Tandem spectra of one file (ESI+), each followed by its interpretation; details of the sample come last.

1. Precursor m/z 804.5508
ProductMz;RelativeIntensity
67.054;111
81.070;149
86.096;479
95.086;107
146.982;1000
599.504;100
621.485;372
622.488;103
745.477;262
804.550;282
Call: Tentatively the lipid PC 36:4 (C44H80NO8P, [M+Na]+). It comes off at 9.1 min.
Annotated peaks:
  67.054 = C5H7+
  81.070 = C6H9+
  86.096 = C5H12N+
  95.086 = C7H11+
  146.982 = C2H5NaO4P+
  599.504 = C39H67O4+
  745.477 = C41H71NaO8P+
  804.550 = C44H80NNaO8P+ (precursor)

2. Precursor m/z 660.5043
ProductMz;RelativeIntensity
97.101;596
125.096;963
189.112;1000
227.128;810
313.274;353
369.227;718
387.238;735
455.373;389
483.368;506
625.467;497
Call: Ion formula probably C36H70NO9+. It comes off at 9.1 min.
Annotated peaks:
  97.101 = C7H13+
  125.096 = C8H13O+
  189.112 = C9H17O4+
  227.128 = C12H19O4+
  313.274 = C19H37O3+
  387.238 = C20H35O7+
  455.373 = C27H51O5+
  483.368 = C28H51O6+
  625.467 = C36H65O8+

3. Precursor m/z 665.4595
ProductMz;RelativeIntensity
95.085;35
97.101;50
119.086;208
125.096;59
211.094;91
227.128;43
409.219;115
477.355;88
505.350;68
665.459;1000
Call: Ion formula probably C36H66NaO9+. It comes off at 9.1 min.
Annotated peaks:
  95.085 = C7H11+
  97.101 = C7H13+
  119.086 = C9H11+
  125.096 = C8H13O+
  211.094 = C9H16NaO4+
  227.128 = C12H19O4+
  409.219 = C20H34NaO7+
  477.355 = C27H50NaO5+
  505.350 = C28H50NaO6+
  665.459 = C36H66NaO9+ (precursor)

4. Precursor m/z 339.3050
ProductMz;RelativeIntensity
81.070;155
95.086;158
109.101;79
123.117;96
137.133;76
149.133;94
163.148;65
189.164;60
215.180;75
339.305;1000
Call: Ion formula probably C25H39+. It comes off at 9.2 min.
Annotated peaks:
  81.070 = C6H9+
  95.086 = C7H11+
  109.101 = C8H13+
  123.117 = C9H15+
  137.133 = C10H17+
  149.133 = C11H17+
  163.148 = C12H19+
  189.164 = C14H21+
  215.180 = C16H23+
  339.305 = C25H39+ (precursor)
Possible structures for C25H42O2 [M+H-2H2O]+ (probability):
  CC(=CCCC(C)C1CCC2(C)CC3(O)C(C)CCC3C(C)=CCC12)CO (0.11)
  CC(=CCCC(C)C1(O)CCC(C)=CCC=C(C)CCC=C(C)CC1)CO (0.04)
  not listed (0.85)

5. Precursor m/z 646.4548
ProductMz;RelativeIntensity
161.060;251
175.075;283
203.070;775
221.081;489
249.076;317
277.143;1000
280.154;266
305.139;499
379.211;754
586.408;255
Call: No annotation. It comes off at 9.2 min.

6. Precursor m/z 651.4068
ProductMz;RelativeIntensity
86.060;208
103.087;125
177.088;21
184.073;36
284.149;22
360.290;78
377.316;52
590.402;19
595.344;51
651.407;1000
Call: Precursor loses C4H8 to 595.344. Low-mass fragments fit 103.087 C4H11N2O+, 86.060 C4H8NO+. It comes off at 9.2 min.

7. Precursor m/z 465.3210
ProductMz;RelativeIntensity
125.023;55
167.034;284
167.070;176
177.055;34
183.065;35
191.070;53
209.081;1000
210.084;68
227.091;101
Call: Ion formula probably C27H45O6+. It comes off at 9.2 min.
Annotated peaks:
  125.023 = C6H5O3+
  167.034 = C8H7O4+
  167.070 = C9H11O3+
  191.070 = C11H11O3+
  209.081 = C11H13O4+
  227.091 = C11H15O5+

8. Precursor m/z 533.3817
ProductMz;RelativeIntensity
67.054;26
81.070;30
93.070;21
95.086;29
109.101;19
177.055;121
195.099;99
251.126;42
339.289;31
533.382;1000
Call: Ion formula probably C30H54NaO6+. It comes off at 9.2 min.
Annotated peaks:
  67.054 = C5H7+
  81.070 = C6H9+
  93.070 = C7H9+
  95.086 = C7H11+
  109.101 = C8H13+
  177.055 = C10H9O3+
  195.099 = C9H16NaO3+
  251.126 = C12H20NaO4+
  339.289 = C21H39O3+
  533.382 = C30H54NaO6+ (precursor)

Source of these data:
Organism: Alternaria
Instrument: Q Exactive
Method: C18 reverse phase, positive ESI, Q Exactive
Material: fungal culture extract
Time: 3 weeks
Extract: ethyl acetate
Title: Chemical and Genetic Fungal Diversity
